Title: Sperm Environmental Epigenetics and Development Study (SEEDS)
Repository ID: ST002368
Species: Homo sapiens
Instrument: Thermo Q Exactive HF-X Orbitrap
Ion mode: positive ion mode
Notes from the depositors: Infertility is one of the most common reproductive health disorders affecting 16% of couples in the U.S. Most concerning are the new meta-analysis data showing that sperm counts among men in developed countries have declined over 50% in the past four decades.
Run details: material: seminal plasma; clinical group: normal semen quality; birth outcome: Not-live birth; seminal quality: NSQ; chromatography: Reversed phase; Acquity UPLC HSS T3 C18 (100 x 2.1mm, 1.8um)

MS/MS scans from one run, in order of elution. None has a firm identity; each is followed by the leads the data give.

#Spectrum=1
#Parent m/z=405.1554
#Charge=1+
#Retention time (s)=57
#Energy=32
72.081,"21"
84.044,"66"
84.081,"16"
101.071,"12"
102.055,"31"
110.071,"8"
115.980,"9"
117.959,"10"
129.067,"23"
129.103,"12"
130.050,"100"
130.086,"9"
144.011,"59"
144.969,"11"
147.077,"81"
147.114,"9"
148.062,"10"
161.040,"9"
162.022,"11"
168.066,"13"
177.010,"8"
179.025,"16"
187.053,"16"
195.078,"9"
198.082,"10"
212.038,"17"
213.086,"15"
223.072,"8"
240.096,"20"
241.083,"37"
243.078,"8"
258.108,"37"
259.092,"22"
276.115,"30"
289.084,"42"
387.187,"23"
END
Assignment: Fragments with one fitting formula: 168.066 C8H10NO3+, 148.062 C6H6N5+, 147.077 C5H11N2O3+, 130.086 C6H12NO2+, 130.050 C5H8NO3+, 129.103 C6H13N2O+, 129.067 C5H9N2O2+, 102.055 C4H8NO2+, 101.071 C4H9N2O+, 84.081 C5H10N+, 84.044 C4H6NO+, 72.081 C4H10N+.

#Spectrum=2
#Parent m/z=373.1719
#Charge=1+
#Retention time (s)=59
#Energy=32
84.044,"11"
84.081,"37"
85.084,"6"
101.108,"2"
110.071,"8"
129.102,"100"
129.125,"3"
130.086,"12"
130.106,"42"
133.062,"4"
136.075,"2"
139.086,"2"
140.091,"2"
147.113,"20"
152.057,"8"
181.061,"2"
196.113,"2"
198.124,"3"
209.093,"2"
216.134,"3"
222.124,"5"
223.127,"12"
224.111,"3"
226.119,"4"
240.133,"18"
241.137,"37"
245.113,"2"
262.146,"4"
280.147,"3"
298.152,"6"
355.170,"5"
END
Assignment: Tentatively PyroGlu-Asp-Lys, NCCCCC(NC(=O)C(CC(=O)O)NC(=O)C1CCC(=O)N1)C(=O)O or a related isomer (C15H24N4O7, [M+H]+). The spectrum may be mixed.
Possible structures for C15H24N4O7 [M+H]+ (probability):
- 0.40 PyroGlu-Asp-Lys, NCCCCC(NC(=O)C(CC(=O)O)NC(=O)C1CCC(=O)N1)C(=O)O
- 0.60 other
Peaks:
- 84.044 = C4H6NO+
- 84.081 = C5H10N+
- 110.071 = C5H8N3+
- 129.102 = C6H13N2O+
- 130.086 = C6H12NO2+
- 147.113 = C6H15N2O2+
- 222.124 = C11H16N3O2+

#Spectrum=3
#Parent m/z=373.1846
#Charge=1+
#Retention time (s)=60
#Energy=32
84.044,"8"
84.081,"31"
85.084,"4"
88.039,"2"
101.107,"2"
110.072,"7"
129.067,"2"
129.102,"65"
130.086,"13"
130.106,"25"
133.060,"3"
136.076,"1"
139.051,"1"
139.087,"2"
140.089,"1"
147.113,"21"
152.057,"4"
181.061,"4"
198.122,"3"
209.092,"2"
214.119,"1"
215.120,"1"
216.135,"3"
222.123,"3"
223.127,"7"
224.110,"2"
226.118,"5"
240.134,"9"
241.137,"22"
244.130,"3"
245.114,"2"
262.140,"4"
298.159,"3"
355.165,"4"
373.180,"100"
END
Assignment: Fragments with one fitting formula: 147.113 C6H15N2O2+, 129.102 C6H13N2O+, 110.072 C5H8N3+, 84.081 C5H10N+, 84.044 C4H6NO+. The spectrum may be mixed.

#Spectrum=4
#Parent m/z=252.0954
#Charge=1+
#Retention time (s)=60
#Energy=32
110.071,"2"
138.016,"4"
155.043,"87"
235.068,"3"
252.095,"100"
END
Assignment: [M+Na]+ of C9H15N3O4; probably prolylasparagine, NC(=O)CC(NC(=O)C1CCCN1)C(=O)O or a near isomer.
Possible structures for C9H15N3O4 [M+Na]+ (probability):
- 0.75 prolylasparagine, NC(=O)CC(NC(=O)C1CCCN1)C(=O)O
- 0.25 other
Peaks:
- 138.016 = C4H5NNaO3+
- 155.043 = C4H8N2NaO3+ (loss of C5H7NO)
- 252.095 = precursor

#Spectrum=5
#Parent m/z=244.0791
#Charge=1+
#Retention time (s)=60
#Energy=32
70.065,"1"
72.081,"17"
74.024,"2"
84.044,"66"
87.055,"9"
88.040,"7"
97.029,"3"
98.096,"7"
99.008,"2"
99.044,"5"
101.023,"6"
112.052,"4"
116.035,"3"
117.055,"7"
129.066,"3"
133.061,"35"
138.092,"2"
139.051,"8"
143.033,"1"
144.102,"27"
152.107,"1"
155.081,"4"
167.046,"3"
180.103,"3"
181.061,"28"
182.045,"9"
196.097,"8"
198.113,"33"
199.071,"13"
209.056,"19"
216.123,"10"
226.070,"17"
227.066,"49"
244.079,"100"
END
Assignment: Ion formula C8H15NNaO6+; adduct and structure open. A better scan would help confirm this. The spectrum may be mixed.

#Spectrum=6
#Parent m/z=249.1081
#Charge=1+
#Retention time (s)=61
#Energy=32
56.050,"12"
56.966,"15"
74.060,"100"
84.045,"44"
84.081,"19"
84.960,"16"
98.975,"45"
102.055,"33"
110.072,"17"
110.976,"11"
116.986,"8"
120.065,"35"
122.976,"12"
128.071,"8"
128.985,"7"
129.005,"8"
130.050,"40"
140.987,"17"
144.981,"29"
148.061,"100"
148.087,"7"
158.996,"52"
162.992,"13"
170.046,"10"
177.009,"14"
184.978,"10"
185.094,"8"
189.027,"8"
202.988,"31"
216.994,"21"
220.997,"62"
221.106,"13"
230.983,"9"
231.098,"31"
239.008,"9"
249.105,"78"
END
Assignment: Mass differences fit H2O to 231.098, C5H7NO3 to 120.065. Fragments with one fitting formula: 148.087 C8H10N3+, 148.061 C5H10NO4+, 130.050 C5H8NO3+, 128.071 C6H10NO2+, 120.065 C4H10NO3+, 102.055 C4H8NO2+, 84.081 C5H10N+, 84.045 C4H6NO+, 74.060 C3H8NO+, 56.050 C3H6N+.

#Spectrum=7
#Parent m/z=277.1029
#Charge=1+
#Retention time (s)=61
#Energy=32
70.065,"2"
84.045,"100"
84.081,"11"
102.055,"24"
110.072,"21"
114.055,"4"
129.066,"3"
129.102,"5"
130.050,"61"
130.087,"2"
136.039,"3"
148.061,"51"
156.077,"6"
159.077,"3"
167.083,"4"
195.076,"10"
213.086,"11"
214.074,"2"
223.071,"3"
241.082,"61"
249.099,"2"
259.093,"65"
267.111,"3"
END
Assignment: Tentatively Glu-glu, NC(CCC(=O)O)C(=O)NC(CCC(=O)O)C(=O)O or a related isomer (C10H16N2O7, [M+H]+). Class: Carboxylic acids and derivatives.
Possible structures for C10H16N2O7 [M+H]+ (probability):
- 0.64 Glu-glu, NC(CCC(=O)O)C(=O)NC(CCC(=O)O)C(=O)O
- 0.03 .gamma.-Glutamyl-L-glutamic Acid, NC(CCC(=O)NC(CCC(=O)O)C(=O)O)C(=O)O
- 0.33 other
Peaks:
- 84.045 = C4H6NO+
- 84.081 = C5H10N+
- 102.055 = C4H8NO2+
- 114.055 = C5H8NO2+
- 129.102 = C6H13N2O+
- 130.050 = C5H8NO3+
- 148.061 = C5H10NO4+
- 195.076 = C9H11N2O3+ (loss of CH6O4)
- 213.086 = C9H13N2O4+ (loss of CH2O2 + H2O)
- 241.082 = C10H13N2O5+ (loss of 2 H2O)
- 259.093 = C10H15N2O6+ (loss of H2O)

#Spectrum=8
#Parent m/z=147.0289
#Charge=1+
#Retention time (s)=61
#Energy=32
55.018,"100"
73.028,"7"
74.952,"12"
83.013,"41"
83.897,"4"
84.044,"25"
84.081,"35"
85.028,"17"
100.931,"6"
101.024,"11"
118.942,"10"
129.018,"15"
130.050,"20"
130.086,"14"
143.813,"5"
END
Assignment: Mass differences fit H2O to 129.018, CH2O2 to 101.024, CH2O2 + H2O to 83.013. Fragments with one fitting formula: 101.024 C4H5O3+, 85.028 C4H5O2+, 84.044 C4H6NO+, 83.013 C4H3O2+, 73.028 C3H5O2+, 55.018 C3H3O+.

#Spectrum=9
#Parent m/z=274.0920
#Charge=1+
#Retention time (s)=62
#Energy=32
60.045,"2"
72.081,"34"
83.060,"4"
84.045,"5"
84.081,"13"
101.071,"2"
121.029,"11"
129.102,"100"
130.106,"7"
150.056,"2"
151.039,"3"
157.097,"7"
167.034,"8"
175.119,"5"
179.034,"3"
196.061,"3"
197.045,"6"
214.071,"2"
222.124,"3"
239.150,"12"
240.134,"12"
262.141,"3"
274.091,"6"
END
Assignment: Ion formula C11H16NO7+; adduct and structure open. A better scan would help confirm this. Some main peaks are unassigned, so the spectrum may be mixed.

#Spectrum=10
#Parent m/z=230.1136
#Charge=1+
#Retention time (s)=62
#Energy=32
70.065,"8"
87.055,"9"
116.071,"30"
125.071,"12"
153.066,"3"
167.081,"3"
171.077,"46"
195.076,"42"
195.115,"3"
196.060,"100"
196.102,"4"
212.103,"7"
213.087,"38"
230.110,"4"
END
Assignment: Ion formula C9H16N3O4+; adduct and structure open. Class: Carboxylic acids and derivatives.
Peaks:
- 70.065 = C4H8N+
- 87.055 = C3H7N2O+
- 116.071 = C5H10NO2+
- 125.071 = C6H9N2O+
- 171.077 = C7H11N2O3+ (loss of C2H5NO)
- 195.076 = C9H11N2O3+ (loss of H2O + NH3)
- 212.103 = C9H14N3O3+ (loss of H2O)
- 213.087 = C9H13N2O4+ (loss of NH3)

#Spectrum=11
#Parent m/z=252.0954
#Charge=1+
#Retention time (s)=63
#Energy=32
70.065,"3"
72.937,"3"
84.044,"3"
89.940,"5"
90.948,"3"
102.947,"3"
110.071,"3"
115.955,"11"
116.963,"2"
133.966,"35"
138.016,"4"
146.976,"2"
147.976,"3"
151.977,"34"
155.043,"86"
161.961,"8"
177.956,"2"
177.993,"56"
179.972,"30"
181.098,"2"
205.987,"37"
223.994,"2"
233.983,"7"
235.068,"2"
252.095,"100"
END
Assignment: Ion formula C9H15N3NaO4+; adduct and structure open. A better scan would help confirm this. Some main peaks are unassigned, so the spectrum may be mixed. The spectrum may be mixed.

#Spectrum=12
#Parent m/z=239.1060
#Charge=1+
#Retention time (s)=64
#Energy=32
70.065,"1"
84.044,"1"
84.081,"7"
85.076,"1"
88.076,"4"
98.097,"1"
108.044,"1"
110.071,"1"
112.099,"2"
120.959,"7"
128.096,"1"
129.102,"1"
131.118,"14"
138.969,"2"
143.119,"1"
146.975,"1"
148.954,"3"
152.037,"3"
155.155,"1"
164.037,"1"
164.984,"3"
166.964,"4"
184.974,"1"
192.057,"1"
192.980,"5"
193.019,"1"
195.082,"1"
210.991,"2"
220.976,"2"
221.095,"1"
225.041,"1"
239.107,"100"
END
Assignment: [M+H]+ of C8H18N2O4S; probably 4-(2-Hydroxyethyl)-1-piperazineethanesulfonic acid, O=S(=O)(O)CCN1CCN(CCO)CC1 or a near isomer.
Possible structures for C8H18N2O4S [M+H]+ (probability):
- 0.33 4-(2-Hydroxyethyl)-1-piperazineethanesulfonic acid, O=S(=O)(O)CCN1CCN(CCO)CC1
- 0.67 other
Peaks:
- 70.065 = C4H8N+
- 84.044 = C4H6NO+
- 84.081 = C5H10N+
- 85.076 = C4H9N2+
- 88.076 = C4H10NO+
- 98.097 = C6H12N+
- 120.959 = C2HO4S+
- 129.102 = C6H13N2O+
- 131.118 = C6H15N2O+
- 143.119 = C7H15N2O+ (loss of CH4O3S)
- 152.037 = C4H10NO3S+ (loss of C4H9NO)
- 164.037 = C5H10NO3S+ (loss of C3H9NO)
- 221.095 = C8H17N2O3S+ (loss of H2O)
- 239.107 = precursor

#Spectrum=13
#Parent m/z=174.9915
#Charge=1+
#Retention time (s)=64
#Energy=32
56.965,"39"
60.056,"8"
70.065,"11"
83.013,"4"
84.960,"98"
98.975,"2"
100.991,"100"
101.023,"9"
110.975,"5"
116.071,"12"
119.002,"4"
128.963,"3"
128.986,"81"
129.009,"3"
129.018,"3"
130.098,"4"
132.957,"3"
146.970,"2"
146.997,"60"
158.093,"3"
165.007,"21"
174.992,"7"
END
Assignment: Probably not a sample metabolite as such: calcium adduct ion, CaC4H7O5+.

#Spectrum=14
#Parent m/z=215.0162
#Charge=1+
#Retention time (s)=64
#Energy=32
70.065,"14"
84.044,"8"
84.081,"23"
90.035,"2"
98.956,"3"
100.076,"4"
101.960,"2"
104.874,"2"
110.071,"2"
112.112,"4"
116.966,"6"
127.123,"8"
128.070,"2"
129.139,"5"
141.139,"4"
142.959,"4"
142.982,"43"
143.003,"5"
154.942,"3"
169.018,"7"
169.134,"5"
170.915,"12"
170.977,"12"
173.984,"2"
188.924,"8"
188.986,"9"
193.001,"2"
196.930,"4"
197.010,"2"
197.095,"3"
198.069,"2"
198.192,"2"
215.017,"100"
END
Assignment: Unknown.

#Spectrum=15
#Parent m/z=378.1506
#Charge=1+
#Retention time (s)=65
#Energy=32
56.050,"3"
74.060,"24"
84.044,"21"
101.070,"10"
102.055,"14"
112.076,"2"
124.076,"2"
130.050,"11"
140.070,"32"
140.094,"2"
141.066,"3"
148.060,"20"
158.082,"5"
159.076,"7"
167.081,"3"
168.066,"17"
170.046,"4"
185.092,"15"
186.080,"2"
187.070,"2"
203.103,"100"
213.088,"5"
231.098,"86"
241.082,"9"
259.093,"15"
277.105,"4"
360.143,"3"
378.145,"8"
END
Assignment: Tentatively Thr-Glu-Glu, CC(O)C(N)C(=O)NC(CCC(=O)O)C(=O)NC(CCC(=O)O)C(=O)O or a related isomer (C14H23N3O9, [M+H]+).
Possible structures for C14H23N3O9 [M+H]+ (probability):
- 0.35 Thr-Glu-Glu, CC(O)C(N)C(=O)NC(CCC(=O)O)C(=O)NC(CCC(=O)O)C(=O)O
- 0.65 other
Peaks:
- 74.060 = C3H8NO+
- 84.044 = C4H6NO+
- 101.070 = C4H9N2O+
- 102.055 = C4H8NO2+
- 130.050 = C5H8NO3+
- 140.070 = C7H10NO2+
- 148.060 = C5H10NO4+
- 158.082 = C7H12NO3+
- 159.076 = C6H11N2O3+
- 168.066 = C8H10NO3+
- 185.092 = C8H13N2O3+
- 203.103 = C8H15N2O4+
- 231.098 = C9H15N2O5+
- 241.082 = C10H13N2O5+
- 259.093 = C10H15N2O6+

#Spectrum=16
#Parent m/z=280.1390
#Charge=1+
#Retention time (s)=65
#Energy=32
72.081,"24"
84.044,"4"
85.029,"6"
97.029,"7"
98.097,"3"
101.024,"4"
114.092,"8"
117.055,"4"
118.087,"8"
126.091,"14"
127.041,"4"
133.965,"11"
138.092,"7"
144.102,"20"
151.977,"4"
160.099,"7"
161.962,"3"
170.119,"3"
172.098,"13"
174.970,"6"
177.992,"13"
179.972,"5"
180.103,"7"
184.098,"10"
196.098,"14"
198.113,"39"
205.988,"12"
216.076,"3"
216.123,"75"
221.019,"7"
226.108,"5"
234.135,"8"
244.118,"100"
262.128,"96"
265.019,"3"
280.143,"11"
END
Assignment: Tentatively CC(C)C(NC(C=O)C(O)C(O)C(O)CO)C(=O)O or a related isomer (C11H21NO7, [M+H]+). Class: Carboxylic acids and derivatives.
Possible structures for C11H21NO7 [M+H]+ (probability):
- 0.42 CC(C)C(NC(C=O)C(O)C(O)C(O)CO)C(=O)O
- 0.07 N-(1-deoxy-fructopyranos-1-yl)-valine betaine, CC(C)C(NCC1(O)OCC(O)C(O)C1O)C(=O)O
- 0.05 CC(C)C(N)C(=O)OCC1(O)OC(CO)C(O)C1O
- 0.46 other
Peaks:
- 72.081 = C4H10N+
- 85.029 = C4H5O2+
- 97.029 = C5H5O2+
- 114.092 = C6H12NO+
- 118.087 = C5H12NO2+
- 126.091 = C7H12NO+
- 138.092 = C8H12NO+
- 144.102 = C7H14NO2+
- 172.098 = C8H14NO3+
- 180.103 = C10H14NO2+
- 196.098 = C10H14NO3+ (loss of CH8O4)
- 198.113 = C10H16NO3+ (loss of CH6O4)
- 216.123 = C10H18NO4+ (loss of CH2O2 + H2O)
- 226.108 = C11H16NO4+ (loss of 3 H2O)
- 244.118 = C11H18NO5+ (loss of 2 H2O)
- 262.128 = C11H20NO6+ (loss of H2O)
